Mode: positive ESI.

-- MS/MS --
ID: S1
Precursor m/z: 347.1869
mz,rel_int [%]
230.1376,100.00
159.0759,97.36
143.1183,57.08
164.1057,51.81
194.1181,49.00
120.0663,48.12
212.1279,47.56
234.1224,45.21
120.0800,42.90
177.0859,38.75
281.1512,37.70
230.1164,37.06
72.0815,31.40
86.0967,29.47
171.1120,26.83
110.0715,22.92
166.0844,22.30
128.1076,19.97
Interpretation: Small ions: 86.0967 C5H12N+, 72.0815 C4H10N+. Often a marker: 86.0967 (leucine or isoleucine immonium); isomers are possible. Formula: undetermined. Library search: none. tR 29 s.

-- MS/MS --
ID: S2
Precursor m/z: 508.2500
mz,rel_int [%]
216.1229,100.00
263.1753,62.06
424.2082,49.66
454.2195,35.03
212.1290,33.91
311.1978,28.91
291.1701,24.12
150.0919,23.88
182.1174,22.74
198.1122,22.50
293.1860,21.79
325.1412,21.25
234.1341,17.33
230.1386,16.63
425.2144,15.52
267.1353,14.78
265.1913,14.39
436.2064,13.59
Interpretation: Mass differences fit 3 H2O to 454.2195. Formula: undetermined. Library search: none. tR 43 s.

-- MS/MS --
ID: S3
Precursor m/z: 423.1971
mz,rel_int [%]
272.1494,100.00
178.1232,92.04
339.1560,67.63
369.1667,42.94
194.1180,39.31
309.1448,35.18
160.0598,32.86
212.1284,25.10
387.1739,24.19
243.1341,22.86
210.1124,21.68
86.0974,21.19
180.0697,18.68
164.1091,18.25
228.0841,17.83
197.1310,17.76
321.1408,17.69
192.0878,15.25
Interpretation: Mass differences fit 2 H2O to 387.1739, 3 H2O to 369.1667, C6H12O6 to 243.1341. Small ions: 86.0974 C5H12N+. Often a marker: 86.0974 (leucine or isoleucine immonium); isomers are possible. Ranked ion formulas (unconfirmed): C17H31N2O10+, score 0.13. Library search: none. tR 52 s.

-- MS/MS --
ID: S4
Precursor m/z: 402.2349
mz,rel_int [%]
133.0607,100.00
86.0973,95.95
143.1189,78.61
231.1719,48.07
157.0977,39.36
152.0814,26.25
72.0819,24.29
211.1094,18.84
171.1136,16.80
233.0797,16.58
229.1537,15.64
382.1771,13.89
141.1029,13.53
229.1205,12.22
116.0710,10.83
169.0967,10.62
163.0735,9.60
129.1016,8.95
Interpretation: Small ions: 116.0710 C5H10NO2+, 86.0973 C5H12N+, 72.0819 C4H10N+. Often a marker: 86.0973 (leucine or isoleucine immonium); isomers are possible. Formula: undetermined. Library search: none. tR 74 s.

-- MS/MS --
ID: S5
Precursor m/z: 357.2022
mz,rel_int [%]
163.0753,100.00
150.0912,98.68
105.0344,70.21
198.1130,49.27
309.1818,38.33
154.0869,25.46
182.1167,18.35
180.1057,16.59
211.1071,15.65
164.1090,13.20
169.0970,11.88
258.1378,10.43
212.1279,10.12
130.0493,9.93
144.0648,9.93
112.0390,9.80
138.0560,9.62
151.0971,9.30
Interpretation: Tentative composition C17H29N2O6+. Another ion of the same compound would help confirm this. Confidence 0.83. tR 82 s.
Assigned peaks: 309.1818 C16H25N2O4+ (CH4O2 lost); 212.1279 C11H18NO3+; 211.1071 C10H15N2O3+; 198.1130 C10H16NO3+; 182.1167 C10H16NO2+; 169.0970 C8H13N2O2+; 164.1090 C10H14NO+; 163.0753 C10H11O2+; 154.0869 C8H12NO2+; 150.0912 C9H12NO+; 144.0648 C6H10NO3+; 138.0560 C7H8NO2+; 130.0493 C5H8NO3+; 112.0390 C5H6NO2+; 105.0344 C7H5O+

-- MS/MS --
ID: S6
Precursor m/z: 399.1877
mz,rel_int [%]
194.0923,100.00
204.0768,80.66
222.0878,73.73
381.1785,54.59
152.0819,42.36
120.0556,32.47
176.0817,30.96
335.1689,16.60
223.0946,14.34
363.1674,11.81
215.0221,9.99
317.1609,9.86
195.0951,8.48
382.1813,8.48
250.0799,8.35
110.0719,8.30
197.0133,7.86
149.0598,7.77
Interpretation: Mass differences fit H2O to 381.1785, 2 H2O to 363.1674, CH2O2 + H2O to 335.1689. Ranked ion formulas (unconfirmed): C21H24FN4O3+, score 0.80; C17H27N4O7+, score 0.12. If right, neutral C21H23FN4O3, [M+H]+. Under C21H24FN4O3+: fragment formulas: 381.1785 C21H22FN4O2+, 363.1674 C21H20FN4O+, 335.1689 C20H20FN4+, 317.1609 C16H21N4O3+, 250.0799 C15H9FN3+, 223.0946 C16H12F+, 222.0878 C10H12N3O3+, 176.0817 C9H10N3O+. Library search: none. tR 94 s.

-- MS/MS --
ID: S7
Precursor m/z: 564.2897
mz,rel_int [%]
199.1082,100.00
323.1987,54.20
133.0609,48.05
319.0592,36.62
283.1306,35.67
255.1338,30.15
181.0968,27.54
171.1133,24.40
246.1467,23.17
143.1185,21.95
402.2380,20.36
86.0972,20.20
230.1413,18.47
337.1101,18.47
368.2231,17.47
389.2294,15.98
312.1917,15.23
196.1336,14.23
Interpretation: Mass differences fit C6H10O5 to 402.2380. Small ions: 86.0972 C5H12N+. Often a marker: 86.0972 (leucine or isoleucine immonium); isomers are possible. Formula: undetermined. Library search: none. tR 120 s.

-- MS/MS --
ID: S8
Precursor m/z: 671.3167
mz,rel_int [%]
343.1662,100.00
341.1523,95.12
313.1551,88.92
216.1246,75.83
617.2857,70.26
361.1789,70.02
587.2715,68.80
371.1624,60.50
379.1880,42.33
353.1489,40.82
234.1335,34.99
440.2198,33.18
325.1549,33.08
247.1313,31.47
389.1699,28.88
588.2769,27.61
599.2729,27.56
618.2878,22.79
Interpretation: Mass differences fit 3 H2O to 617.2857. Ranked ion formulas (unconfirmed): C42H43N2O6+, score 0.15. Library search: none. tR 141 s.

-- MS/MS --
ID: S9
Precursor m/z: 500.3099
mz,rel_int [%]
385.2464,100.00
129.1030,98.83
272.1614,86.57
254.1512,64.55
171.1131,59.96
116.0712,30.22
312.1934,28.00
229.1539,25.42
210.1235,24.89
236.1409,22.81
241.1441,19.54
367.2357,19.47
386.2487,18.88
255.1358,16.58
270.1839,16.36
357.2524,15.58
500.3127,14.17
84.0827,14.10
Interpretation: Small ions: 116.0712 C5H10NO2+, 84.0827 C5H10N+. Formula: undetermined. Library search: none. tR 162 s.

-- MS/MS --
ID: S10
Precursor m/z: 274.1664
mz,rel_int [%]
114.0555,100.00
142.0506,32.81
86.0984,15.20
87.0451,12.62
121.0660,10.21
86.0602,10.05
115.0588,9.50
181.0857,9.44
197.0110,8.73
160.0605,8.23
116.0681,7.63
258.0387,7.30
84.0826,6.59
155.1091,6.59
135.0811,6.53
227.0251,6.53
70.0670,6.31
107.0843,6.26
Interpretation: Tentative composition C13H24NO5+. Confidence 0.53. tR 167 s.
Assigned peaks: 181.0857 C10H13O3+ (C3H11NO2 lost); 160.0605 C6H10NO4+; 155.1091 C9H15O2+; 142.0506 C6H8NO3+; 135.0811 C9H11O+; 121.0660 C8H9O+; 114.0555 C5H8NO2+; 107.0843 C8H11+; 87.0451 C4H7O2+; 86.0984 C5H12N+; 86.0602 C4H8NO+; 84.0826 C5H10N+; 70.0670 C4H8N+

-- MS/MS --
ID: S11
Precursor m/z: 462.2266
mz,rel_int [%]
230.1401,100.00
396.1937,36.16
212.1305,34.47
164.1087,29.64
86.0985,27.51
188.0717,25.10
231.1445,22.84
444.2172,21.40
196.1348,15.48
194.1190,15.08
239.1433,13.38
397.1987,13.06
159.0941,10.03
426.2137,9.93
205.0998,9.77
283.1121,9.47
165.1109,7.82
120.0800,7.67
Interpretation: Tentative composition C23H32N3O7+. Another ion of the same compound would help confirm this. Confidence 0.75. tR 177 s.
Assigned peaks: 444.2172 C23H30N3O6+ (H2O lost); 396.1937 C22H26N3O4+ (CH6O3 lost); 239.1433 C17H19O+; 230.1401 C11H20NO4+; 212.1305 C11H18NO3+; 205.0998 C11H13N2O2+; 196.1348 C11H18NO2+; 194.1190 C11H16NO2+; 188.0717 C11H10NO2+; 164.1087 C10H14NO+; 159.0941 C10H11N2+; 120.0800 C8H10N+; 86.0985 C5H12N+

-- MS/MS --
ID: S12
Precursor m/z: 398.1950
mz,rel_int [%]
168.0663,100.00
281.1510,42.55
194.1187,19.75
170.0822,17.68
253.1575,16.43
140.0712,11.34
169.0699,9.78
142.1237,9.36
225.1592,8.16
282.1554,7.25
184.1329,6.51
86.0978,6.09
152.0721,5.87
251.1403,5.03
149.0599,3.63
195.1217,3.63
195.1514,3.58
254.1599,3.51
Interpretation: Small ions: 86.0978 C5H12N+. Ranked ion formulas (unconfirmed): C18H28N3O7+, score 0.15. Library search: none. tR 202 s.

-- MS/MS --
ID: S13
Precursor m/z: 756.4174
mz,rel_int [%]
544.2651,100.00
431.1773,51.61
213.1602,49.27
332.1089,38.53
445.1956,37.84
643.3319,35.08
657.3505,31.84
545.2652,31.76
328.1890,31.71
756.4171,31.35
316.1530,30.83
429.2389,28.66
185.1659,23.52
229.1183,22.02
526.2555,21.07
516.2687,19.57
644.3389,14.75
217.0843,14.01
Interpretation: Formula: undetermined. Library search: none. tR 277 s.

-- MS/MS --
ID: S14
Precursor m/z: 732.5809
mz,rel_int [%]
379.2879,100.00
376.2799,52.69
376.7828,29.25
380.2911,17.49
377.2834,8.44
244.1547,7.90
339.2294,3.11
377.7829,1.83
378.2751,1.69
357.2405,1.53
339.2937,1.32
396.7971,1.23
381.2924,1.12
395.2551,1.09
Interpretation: Ranked ion formulas (unconfirmed): C44H78NO7+, score 0.11. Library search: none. tR 490 s.

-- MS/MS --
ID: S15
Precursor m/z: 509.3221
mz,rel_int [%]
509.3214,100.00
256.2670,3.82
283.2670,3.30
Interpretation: Tentative composition C30H47NaO3P+. Another ion of the same compound would help confirm this. tR 572 s.

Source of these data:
Sample origin: Homo sapiens
Instrument: maXis
Preparation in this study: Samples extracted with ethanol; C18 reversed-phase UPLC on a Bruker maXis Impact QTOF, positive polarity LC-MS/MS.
Clinical group: healthy late preterm infant
Material: feces
Method: C18 RP-UPLC maXis Impact positive mode
Accession: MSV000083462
